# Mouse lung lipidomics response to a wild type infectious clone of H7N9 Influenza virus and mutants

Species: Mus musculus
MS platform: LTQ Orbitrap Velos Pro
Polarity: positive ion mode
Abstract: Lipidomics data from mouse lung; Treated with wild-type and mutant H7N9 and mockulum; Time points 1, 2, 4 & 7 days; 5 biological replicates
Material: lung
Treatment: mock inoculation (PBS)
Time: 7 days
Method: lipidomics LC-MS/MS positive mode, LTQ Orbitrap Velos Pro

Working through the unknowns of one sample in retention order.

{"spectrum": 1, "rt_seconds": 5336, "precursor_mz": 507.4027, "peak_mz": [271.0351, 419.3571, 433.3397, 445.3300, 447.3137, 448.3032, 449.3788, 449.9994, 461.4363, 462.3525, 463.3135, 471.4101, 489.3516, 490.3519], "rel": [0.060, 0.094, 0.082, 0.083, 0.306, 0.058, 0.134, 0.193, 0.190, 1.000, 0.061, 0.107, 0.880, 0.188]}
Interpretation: Tentative composition C31H55O5+. This scan alone may not settle the call. Much of the strong signal is not assigned to this ion.

{"spectrum": 2, "rt_seconds": 5352, "precursor_charge": "1+", "precursor_mz": 663.4534, "peak_mz": [217.0182, 427.0644, 439.2038, 495.2665, 551.3289, 607.3919], "rel": [0.027, 0.037, 0.140, 1.000, 0.617, 0.146], "ion": ["", "", "C26H32O4P+", "C30H40O4P+", "C34H48O4P+", "C38H56O4P+ loss of C4H8"]}
Interpretation: Likely Tris(2,4-di-tert-butylphenyl)phosphate, CC(C)(C)c1ccc(OP(=O)(Oc2ccc(C(C)(C)C)cc2C(C)(C)C)Oc2ccc(C(C)(C)C)cc2C(C)(C)C)c(C(C)(C)C)c1 (C42H63O4P, [M+H]+). Class: Organic phosphoric acids and derivatives.
Structure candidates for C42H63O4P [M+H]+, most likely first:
Tris(2,4-di-tert-butylphenyl)phosphate, CC(C)(C)c1ccc(OP(=O)(Oc2ccc(C(C)(C)C)cc2C(C)(C)C)Oc2ccc(C(C)(C)C)cc2C(C)(C)C)c(C(C)(C)C)c1 (0.80)
tris(3,5-ditert-butylphenyl) phosphate, CC(C)(C)c1cc(OP(=O)(Oc2cc(C(C)(C)C)cc(C(C)(C)C)c2)Oc2cc(C(C)(C)C)cc(C(C)(C)C)c2)cc(C(C)(C)C)c1 (0.04)
something else (0.16)

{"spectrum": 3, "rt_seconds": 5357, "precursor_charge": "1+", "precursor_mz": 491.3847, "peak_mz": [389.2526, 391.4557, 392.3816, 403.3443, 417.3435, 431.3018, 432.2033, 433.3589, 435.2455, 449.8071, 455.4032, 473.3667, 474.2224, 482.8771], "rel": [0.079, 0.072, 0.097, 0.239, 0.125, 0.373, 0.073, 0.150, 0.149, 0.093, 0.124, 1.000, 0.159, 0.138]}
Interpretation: Tentative composition C29H51N2O4+.

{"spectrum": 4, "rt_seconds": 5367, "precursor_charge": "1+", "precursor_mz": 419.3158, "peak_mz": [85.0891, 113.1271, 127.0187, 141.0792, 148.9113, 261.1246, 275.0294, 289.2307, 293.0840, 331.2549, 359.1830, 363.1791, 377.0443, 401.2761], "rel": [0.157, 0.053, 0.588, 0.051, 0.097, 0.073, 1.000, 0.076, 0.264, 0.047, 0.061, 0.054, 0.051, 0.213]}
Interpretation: Composition C26H43O4+; not identified further. This scan alone may not settle the call. Much of the strong signal is not assigned to this ion.

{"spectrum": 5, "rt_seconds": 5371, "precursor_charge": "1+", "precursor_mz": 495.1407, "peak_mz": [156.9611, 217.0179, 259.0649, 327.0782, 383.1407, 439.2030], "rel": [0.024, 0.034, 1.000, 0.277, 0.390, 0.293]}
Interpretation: Formula candidates: C20H28N2NaO9S+ (83% of fragment height).

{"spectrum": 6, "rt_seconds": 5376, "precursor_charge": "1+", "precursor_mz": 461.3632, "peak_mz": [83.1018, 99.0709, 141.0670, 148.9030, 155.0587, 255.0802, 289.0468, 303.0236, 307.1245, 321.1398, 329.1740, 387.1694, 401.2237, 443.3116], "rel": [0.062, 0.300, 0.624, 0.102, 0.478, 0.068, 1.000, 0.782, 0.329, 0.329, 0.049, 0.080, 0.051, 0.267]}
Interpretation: Tentative composition C29H49O4+. This scan alone may not settle the call. Much of the strong signal is not assigned to this ion.

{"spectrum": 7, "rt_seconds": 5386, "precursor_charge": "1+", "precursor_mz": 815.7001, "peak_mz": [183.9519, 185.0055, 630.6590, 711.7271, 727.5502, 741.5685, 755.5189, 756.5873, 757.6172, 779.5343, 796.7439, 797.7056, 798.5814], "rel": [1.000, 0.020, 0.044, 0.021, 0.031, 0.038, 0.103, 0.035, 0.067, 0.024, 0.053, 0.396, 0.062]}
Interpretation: Tentative composition C47H96N2O6P+. Much of the strong signal is not assigned to this ion.

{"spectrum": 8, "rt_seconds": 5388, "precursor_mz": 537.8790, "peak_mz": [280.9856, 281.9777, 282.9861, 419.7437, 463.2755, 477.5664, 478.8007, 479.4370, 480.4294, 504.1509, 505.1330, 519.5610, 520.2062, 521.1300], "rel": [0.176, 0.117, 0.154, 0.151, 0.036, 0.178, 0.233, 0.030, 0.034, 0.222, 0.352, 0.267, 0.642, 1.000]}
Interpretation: Reads as inorganic or metal-containing ion. This scan alone may not settle the call.

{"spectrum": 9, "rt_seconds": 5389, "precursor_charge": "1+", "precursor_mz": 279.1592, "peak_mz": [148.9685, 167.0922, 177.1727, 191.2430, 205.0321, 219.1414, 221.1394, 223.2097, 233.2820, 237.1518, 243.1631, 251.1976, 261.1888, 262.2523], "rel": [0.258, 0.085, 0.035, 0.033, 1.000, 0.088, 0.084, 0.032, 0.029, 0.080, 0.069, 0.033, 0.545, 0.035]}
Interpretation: Composition C16H23O4+; not identified further. This scan alone may not settle the call. Much of the strong signal is not assigned to this ion.

{"spectrum": 10, "rt_seconds": 5394, "precursor_charge": "1+", "precursor_mz": 915.6671, "peak_mz": [469.3323, 470.2276, 855.7655, 896.9146, 897.9496], "rel": [1.000, 0.023, 0.039, 0.044, 0.097], "ion": ["C30H45O4+", "", "", "", ""]}
Interpretation: Tentative composition C56H92NaO8+. This scan alone may not settle the call.

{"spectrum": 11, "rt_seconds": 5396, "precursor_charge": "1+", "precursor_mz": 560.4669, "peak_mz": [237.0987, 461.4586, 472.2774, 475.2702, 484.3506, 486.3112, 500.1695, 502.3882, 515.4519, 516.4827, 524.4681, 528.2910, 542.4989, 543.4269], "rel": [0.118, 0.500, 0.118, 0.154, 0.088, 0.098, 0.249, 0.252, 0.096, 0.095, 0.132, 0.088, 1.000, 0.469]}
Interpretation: Tentative composition C35H62NO4+. This scan alone may not settle the call.

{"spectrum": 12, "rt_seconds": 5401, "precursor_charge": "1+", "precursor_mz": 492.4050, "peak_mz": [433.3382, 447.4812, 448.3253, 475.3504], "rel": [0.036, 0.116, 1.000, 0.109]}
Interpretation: Tentative composition C30H54NO4+. This scan alone may not settle the call. Much of the strong signal is not assigned to this ion.
